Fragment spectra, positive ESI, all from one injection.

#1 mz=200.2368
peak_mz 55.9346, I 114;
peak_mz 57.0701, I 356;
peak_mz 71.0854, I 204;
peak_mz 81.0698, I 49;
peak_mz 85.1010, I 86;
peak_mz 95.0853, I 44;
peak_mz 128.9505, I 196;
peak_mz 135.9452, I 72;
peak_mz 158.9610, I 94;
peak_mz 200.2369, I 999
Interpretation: Best ion formula, uncertain: C13H30N+. Class: Organonitrogen compounds. Confidence 0.89. Elutes at 2.7 min.
Peaks: m/z 57.0701 C4H9+; m/z 71.0854 C5H11+; m/z 85.1010 C6H13+; m/z 200.2369 precursor

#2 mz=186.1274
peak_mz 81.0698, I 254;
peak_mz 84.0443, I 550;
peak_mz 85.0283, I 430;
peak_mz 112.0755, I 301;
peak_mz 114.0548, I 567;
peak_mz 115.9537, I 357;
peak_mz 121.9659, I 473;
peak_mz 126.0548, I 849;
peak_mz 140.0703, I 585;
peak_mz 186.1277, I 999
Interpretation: Small ions: 81.0698 C6H9+. Elutes at 2.8 min.

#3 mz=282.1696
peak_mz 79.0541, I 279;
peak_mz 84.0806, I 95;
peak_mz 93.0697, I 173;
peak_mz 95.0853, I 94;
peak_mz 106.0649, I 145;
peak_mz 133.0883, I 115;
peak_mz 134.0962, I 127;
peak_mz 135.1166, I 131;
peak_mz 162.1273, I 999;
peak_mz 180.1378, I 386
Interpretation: Ion C15H24NO4+, likely [M+H]+ of C15H23NO4; structure open. Class: Carboxylic acids and derivatives. Confidence 0.83. Elutes at 2.8 min.
Peaks: m/z 79.0541 C6H7+; m/z 84.0806 C5H10N+; m/z 93.0697 C7H9+; m/z 95.0853 C7H11+; m/z 106.0649 C7H8N+; m/z 134.0962 C9H12N+; m/z 135.1166 C10H15+; m/z 162.1273 C11H16N+; m/z 180.1378 C11H18NO+

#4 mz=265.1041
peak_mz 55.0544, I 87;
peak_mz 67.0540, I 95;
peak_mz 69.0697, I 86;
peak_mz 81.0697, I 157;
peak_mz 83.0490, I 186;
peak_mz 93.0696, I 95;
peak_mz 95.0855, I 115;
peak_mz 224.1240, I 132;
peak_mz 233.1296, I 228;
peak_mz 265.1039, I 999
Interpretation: Small ions: 95.0855 C7H11+, 93.0696 C7H9+, 83.0490 C5H7O+, 81.0697 C6H9+, 69.0697 C5H9+, 67.0540 C5H7+, 55.0544 C4H7+. Elutes at 2.8 min.

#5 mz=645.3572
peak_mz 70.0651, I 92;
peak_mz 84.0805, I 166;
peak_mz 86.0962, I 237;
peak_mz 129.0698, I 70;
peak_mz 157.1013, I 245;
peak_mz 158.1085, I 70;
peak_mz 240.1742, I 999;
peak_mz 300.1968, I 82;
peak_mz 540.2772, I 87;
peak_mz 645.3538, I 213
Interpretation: Small ions: 157.1013 C12H13+, 129.0698 C10H9+, 86.0962 C5H12N+, 84.0805 C5H10N+, 70.0651 C4H8N+. Possible markers: 86.0962 (leucine or isoleucine immonium), 84.0805 (lysine or pipecolate immonium). Elutes at 2.9 min.

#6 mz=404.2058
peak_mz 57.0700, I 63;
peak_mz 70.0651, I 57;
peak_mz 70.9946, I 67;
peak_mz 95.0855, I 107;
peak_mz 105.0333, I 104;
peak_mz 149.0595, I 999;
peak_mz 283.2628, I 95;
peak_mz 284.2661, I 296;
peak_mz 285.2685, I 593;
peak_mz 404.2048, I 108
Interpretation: Best ion formula, uncertain: C22H30NO6+. Confidence 0.56. Elutes at 2.9 min.
Peaks: m/z 57.0700 C4H9+; m/z 70.0651 C4H8N+; m/z 95.0855 C7H11+; m/z 105.0333 C7H5O+; m/z 149.0595 C9H9O2+; m/z 404.2048 precursor

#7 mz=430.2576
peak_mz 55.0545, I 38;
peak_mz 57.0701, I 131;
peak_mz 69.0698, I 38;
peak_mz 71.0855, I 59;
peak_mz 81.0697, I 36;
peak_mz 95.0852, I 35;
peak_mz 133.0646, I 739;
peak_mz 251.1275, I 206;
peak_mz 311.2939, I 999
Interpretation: Small ions: 71.0855 C5H11+, 57.0701 C4H9+. Elutes at 3.0 min.

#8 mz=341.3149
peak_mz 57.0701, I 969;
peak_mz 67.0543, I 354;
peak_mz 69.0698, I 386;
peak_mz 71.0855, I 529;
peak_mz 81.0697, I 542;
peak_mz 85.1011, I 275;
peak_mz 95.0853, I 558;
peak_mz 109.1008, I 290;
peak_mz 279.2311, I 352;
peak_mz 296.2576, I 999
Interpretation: Tentative formulas, best first: C20H41N2O2+ (score 0.48, explains 90%). Mass differences fit C2H7N to 296.2576. Small ions: 109.1008 C8H13+, 95.0853 C7H11+, 85.1011 C6H13+, 81.0697 C6H9+, 71.0855 C5H11+, 69.0698 C5H9+, 67.0543 C5H7+, 57.0701 C4H9+. Elutes at 3.0 min.

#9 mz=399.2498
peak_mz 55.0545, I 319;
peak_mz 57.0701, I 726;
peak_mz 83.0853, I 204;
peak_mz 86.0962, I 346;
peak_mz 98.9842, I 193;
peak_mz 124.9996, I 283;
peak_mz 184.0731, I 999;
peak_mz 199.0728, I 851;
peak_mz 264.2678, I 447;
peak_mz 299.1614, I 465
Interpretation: Small ions: 86.0962 C5H12N+, 83.0853 C6H11+, 57.0701 C4H9+, 55.0545 C4H7+. Elutes at 3.1 min.

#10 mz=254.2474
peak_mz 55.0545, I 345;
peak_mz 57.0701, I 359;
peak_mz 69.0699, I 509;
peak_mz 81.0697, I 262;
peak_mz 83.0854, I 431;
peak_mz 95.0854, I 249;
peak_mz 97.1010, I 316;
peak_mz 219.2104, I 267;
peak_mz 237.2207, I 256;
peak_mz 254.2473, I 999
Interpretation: A weak lead: FA 16:1 amide, C16H31NO, [M+H]+. Confidence 0.64. Elutes at 3.1 min.
Peaks: m/z 55.0545 C4H7+; m/z 57.0701 C4H9+; m/z 69.0699 C5H9+; m/z 81.0697 C6H9+; m/z 83.0854 C6H11+; m/z 95.0854 C7H11+; m/z 97.1010 C7H13+; m/z 219.2104 C16H27+ (loss of H2O + NH3); m/z 237.2207 C16H29O+ (loss of NH3); m/z 254.2473 precursor

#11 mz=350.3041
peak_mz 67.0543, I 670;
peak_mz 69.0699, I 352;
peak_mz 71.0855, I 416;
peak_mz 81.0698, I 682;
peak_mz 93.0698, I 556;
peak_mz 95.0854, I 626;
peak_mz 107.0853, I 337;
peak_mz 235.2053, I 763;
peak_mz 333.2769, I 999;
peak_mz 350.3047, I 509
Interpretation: Composition C22H40NO2+; not identified further. Confidence 1.00. Elutes at 3.1 min.
Peaks: m/z 67.0543 C5H7+; m/z 69.0699 C5H9+; m/z 71.0855 C5H11+; m/z 81.0698 C6H9+; m/z 93.0698 C7H9+; m/z 95.0854 C7H11+; m/z 107.0853 C8H11+; m/z 235.2053 C16H27O+; m/z 350.3047 precursor

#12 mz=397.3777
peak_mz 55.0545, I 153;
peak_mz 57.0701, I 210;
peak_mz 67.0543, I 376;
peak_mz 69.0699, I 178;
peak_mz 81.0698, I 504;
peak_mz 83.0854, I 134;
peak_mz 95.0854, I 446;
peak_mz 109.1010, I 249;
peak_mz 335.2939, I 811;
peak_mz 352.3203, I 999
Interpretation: Best ion formula, uncertain: C24H49N2O2+. Another ion of the same compound would help confirm this. Confidence 0.83. Elutes at 3.2 min.
Peaks: m/z 55.0545 C4H7+; m/z 57.0701 C4H9+; m/z 67.0543 C5H7+; m/z 69.0699 C5H9+; m/z 81.0698 C6H9+; m/z 83.0854 C6H11+; m/z 95.0854 C7H11+; m/z 109.1010 C8H13+; m/z 352.3203 C22H42NO2+ (loss of C2H7N)

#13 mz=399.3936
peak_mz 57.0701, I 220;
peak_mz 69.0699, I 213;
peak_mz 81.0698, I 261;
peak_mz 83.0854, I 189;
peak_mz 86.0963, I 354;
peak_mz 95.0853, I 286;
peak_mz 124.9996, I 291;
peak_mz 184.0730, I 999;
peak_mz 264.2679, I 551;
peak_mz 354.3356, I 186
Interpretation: Mass differences fit C2H7N to 354.3356. Small ions: 95.0853 C7H11+, 86.0963 C5H12N+, 83.0854 C6H11+, 81.0698 C6H9+, 69.0699 C5H9+, 57.0701 C4H9+. Elutes at 3.3 min.

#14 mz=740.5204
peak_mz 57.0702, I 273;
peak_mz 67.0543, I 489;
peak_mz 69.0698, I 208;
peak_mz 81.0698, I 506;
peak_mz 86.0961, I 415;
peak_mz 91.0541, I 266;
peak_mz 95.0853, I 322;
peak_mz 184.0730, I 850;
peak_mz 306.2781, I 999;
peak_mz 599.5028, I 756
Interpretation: Best ion formula, uncertain: C41H75NO8P+. Class: Glycerophospholipids. Confidence 0.89. Elutes at 3.4 min.
Peaks: m/z 57.0702 C4H9+; m/z 67.0543 C5H7+; m/z 69.0698 C5H9+; m/z 81.0698 C6H9+; m/z 86.0961 C5H12N+; m/z 91.0541 C7H7+; m/z 95.0853 C7H11+; m/z 184.0730 C5H15NO4P+; m/z 306.2781 C20H36NO+; m/z 599.5028 C39H67O4+

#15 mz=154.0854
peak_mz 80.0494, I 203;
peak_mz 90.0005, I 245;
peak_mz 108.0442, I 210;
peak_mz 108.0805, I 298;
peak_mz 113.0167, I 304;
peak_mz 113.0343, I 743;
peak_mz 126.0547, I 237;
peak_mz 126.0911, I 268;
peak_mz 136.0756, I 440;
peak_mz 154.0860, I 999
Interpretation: Composition C8H12NO2+; not identified further. Confidence 0.97. Elutes at 3.4 min.
Peaks: m/z 80.0494 C5H6N+ (loss of C3H6O2); m/z 108.0442 C6H6NO+ (loss of C2H6O); m/z 108.0805 C7H10N+ (loss of CH2O2); m/z 126.0547 C6H8NO2+ (loss of C2H4); m/z 126.0911 C7H12NO+ (loss of CO); m/z 136.0756 C8H10NO+ (loss of H2O); m/z 154.0860 precursor

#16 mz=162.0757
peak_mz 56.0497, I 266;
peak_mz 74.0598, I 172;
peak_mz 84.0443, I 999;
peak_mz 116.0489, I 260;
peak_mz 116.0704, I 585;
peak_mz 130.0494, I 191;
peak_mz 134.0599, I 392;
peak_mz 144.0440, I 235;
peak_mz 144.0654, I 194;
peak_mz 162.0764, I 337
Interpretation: Tentatively Glutamic acid gamma methyl ester, COC(=O)CCC(N)C(=O)O or a related isomer (C6H11NO4, [M+H]+). Class: Carboxylic acids and derivatives. Confidence 0.60. Elutes at 3.5 min.
Chance of each structure for C6H11NO4 [M+H]+: Glutamic acid gamma methyl ester, COC(=O)CCC(N)C(=O)O: 0.30; Aminoadipate, NC(CCCC(=O)O)C(=O)O: 0.04; methyl glutamate, COC(=O)C(N)CCC(=O)O: 0.03; other: 0.63
Peaks: m/z 56.0497 C3H6N+; m/z 74.0598 C3H8NO+ (loss of C3H4O3); m/z 84.0443 C4H6NO+ (loss of C2H6O3); m/z 116.0704 C5H10NO2+ (loss of CH2O2); m/z 130.0494 C5H8NO3+ (loss of CH4O); m/z 144.0654 C6H10NO3+ (loss of H2O); m/z 162.0764 precursor

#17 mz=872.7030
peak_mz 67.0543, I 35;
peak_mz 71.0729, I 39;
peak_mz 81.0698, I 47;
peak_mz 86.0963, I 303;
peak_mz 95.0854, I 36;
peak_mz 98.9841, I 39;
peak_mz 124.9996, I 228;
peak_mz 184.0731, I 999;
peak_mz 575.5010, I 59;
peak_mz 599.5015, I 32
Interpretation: A weak lead: PC 42:2, C50H96NO8P, [M+H]+. The selected precursor is its M+2 isotope peak. Confidence 0.63. Elutes at 3.7 min.

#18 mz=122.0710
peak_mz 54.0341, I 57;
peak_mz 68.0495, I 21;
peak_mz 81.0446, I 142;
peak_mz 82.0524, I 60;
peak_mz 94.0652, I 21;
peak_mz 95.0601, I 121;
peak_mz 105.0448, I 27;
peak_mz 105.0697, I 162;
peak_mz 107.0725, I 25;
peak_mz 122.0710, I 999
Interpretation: Composition C6H8N3+; not identified further. Confidence 1.00. Elutes at 4.1 min.
Peaks: m/z 54.0341 C3H4N+ (loss of C3H4N2); m/z 68.0495 C4H6N+ (loss of C2H2N2); m/z 81.0446 C4H5N2+ (loss of C2H3N); m/z 95.0601 C5H7N2+ (loss of HCN); m/z 105.0448 C6H5N2+ (loss of NH3); m/z 122.0710 precursor

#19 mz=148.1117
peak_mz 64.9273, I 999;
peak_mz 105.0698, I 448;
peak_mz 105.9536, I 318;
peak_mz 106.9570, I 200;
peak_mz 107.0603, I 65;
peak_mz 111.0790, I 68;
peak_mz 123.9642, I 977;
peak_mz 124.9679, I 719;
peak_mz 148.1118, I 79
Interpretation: Best ion formula, uncertain: C10H14N+. The call may need more than this one scan. Some main peaks are unassigned, so the spectrum may be mixed. Elutes at 4.2 min.

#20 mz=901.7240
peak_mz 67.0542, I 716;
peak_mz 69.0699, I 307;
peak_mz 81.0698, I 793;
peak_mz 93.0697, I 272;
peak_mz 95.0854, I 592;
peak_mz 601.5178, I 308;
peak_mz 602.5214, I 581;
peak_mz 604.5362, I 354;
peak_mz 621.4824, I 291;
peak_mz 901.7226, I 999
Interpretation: Best ion formula, uncertain: C57H98NaO6+. Elutes at 4.5 min.
Peaks: m/z 67.0542 C5H7+; m/z 69.0699 C5H9+; m/z 81.0698 C6H9+; m/z 93.0697 C7H9+; m/z 95.0854 C7H11+; m/z 601.5178 C39H69O4+; m/z 621.4824 C39H66NaO4+; m/z 901.7226 precursor

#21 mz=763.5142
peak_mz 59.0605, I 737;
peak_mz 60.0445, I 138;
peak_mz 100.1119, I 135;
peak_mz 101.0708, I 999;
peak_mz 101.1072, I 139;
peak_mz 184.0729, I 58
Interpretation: Small ions: 101.1072 C5H13N2+, 101.0708 C4H9N2O+, 100.1119 C6H14N+, 60.0445 C2H6NO+, 59.0605 C2H7N2+. Elutes at 4.6 min.

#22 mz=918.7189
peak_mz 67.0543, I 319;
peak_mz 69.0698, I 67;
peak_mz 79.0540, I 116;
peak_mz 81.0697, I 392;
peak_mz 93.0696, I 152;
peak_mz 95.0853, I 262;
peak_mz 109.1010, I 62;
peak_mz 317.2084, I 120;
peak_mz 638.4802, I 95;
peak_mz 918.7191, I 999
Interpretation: Best ion formula, uncertain: C57H98NaO7+. Elutes at 5.0 min.

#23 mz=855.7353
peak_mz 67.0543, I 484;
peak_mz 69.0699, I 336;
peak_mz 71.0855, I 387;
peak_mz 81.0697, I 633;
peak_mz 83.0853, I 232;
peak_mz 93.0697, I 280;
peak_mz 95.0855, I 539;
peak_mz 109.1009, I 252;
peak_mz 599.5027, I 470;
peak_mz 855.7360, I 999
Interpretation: Small ions: 109.1009 C8H13+, 95.0855 C7H11+, 93.0697 C7H9+, 83.0853 C6H11+, 81.0697 C6H9+, 71.0855 C5H11+, 69.0699 C5H9+, 67.0543 C5H7+. Elutes at 5.1 min.

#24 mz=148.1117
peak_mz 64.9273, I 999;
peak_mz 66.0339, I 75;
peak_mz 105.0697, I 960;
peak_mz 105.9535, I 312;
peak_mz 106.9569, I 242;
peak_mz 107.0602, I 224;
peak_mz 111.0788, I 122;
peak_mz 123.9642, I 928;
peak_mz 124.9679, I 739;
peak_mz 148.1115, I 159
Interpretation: Best ion formula, uncertain: C10H14N+. The call may need more than this one scan. Some main peaks are unassigned, so the spectrum may be mixed. Elutes at 5.1 min.

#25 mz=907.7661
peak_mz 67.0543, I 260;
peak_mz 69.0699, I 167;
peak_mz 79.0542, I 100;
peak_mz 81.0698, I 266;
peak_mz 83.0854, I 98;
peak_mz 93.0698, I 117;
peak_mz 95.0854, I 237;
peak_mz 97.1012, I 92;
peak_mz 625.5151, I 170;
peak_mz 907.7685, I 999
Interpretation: Ion C57H104NaO6+, likely [M+Na]+ of C57H104O6; structure open. Class: Glycerolipids. Confidence 0.94. Elutes at 5.2 min.
Peaks: m/z 67.0543 C5H7+; m/z 69.0699 C5H9+; m/z 79.0542 C6H7+; m/z 81.0698 C6H9+; m/z 83.0854 C6H11+; m/z 93.0698 C7H9+; m/z 95.0854 C7H11+; m/z 97.1012 C7H13+; m/z 625.5151 C39H70NaO4+; m/z 907.7685 precursor

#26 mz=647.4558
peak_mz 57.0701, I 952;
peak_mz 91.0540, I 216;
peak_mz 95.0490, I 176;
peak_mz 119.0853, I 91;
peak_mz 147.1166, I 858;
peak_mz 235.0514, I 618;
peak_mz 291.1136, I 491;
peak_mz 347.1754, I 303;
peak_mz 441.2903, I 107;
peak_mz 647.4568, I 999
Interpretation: [M+H]+ of C42H63O3P; best candidate, uncertain: Irgafos 168, CC(C)(C)c1ccc(OP(Oc2ccc(C(C)(C)C)cc2C(C)(C)C)Oc2ccc(C(C)(C)C)cc2C(C)(C)C)c(C(C)(C)C)c1. Class: Benzene and substituted derivatives. Confidence 0.51. Elutes at 5.2 min.
Chance of each structure for C42H63O3P [M+H]+: Irgafos 168, CC(C)(C)c1ccc(OP(Oc2ccc(C(C)(C)C)cc2C(C)(C)C)Oc2ccc(C(C)(C)C)cc2C(C)(C)C)c(C(C)(C)C)c1: 0.51; tris(3,5-ditert-butylphenyl) phosphite, CC(C)(C)c1cc(OP(Oc2cc(C(C)(C)C)cc(C(C)(C)C)c2)Oc2cc(C(C)(C)C)cc(C(C)(C)C)c2)cc(C(C)(C)C)c1: 0.07; other: 0.42
Peaks: m/z 57.0701 C4H9+; m/z 91.0540 C7H7+; m/z 119.0853 C9H11+; m/z 147.1166 C11H15+; m/z 235.0514 C12H12O3P+; m/z 291.1136 C16H20O3P+; m/z 347.1754 C20H28O3P+; m/z 647.4568 precursor

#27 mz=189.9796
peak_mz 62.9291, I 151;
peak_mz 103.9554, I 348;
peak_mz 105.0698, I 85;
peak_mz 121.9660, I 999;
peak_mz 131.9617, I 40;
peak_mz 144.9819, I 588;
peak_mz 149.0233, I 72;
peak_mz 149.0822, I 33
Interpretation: Likely inorganic or metal-containing ion. Confidence 0.80. Elutes at 5.6 min.

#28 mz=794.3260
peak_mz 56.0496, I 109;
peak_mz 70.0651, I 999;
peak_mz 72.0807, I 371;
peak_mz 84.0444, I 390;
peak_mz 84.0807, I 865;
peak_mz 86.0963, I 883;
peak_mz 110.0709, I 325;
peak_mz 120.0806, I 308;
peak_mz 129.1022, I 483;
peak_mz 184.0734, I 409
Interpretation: Small ions: 129.1022 C6H13N2O+, 120.0806 C8H10N+, 110.0709 C5H8N3+, 86.0963 C5H12N+, 84.0807 C5H10N+, 84.0444 C4H6NO+, 72.0807 C4H10N+, 70.0651 C4H8N+, 56.0496 C3H6N+. Possible markers: 120.0806 (phenylalanine immonium), 110.0709 (histidine immonium), 84.0807 (lysine or pipecolate immonium). Elutes at 5.8 min.

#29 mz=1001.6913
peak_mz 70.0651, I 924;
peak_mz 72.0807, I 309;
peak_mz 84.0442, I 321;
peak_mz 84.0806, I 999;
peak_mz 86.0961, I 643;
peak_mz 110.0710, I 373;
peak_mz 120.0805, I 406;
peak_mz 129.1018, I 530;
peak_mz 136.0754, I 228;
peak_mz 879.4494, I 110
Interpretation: Small ions: 136.0754 C8H10NO+, 129.1018 C6H13N2O+, 120.0805 C8H10N+, 110.0710 C5H8N3+, 86.0961 C5H12N+, 84.0806 C5H10N+, 84.0442 C4H6NO+, 72.0807 C4H10N+, 70.0651 C4H8N+. Possible markers: 136.0754 (tyrosine immonium), 120.0805 (phenylalanine immonium), 110.0710 (histidine immonium). Elutes at 5.9 min.

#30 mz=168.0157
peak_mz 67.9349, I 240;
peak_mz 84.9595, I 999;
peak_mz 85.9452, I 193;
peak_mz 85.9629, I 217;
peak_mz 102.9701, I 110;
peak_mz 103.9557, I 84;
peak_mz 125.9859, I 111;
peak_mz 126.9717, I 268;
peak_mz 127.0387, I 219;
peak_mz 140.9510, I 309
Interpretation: Likely inorganic or metal-containing ion. Confidence 0.80. Elutes at 5.9 min.

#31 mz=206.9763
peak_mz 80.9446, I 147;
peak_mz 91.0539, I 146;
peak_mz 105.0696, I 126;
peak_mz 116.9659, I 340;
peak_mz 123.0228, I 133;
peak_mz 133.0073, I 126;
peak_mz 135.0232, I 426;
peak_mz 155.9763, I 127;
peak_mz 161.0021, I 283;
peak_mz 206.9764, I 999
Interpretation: Unassigned. Elutes at 7.5 min.

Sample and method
Source: Mus musculus
Acquired on: Q Exactive
Material: stomach tissue
Method: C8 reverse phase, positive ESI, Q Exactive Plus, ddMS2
Title: Mice GIMap Stomach Positive
MassIVE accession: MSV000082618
